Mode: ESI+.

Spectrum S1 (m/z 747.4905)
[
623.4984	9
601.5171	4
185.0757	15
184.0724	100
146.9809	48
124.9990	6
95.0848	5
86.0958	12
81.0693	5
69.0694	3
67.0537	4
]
Fragments with one fitting formula: 95.0848 C7H11+, 86.0958 C5H12N+, 81.0693 C6H9+. No confident formula. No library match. It comes off at 13.3 min.

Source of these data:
MS platform: Orbitrap Fusion Lumos
Method: C18 HSS T3, positive mode
Run type: blank
Dataset: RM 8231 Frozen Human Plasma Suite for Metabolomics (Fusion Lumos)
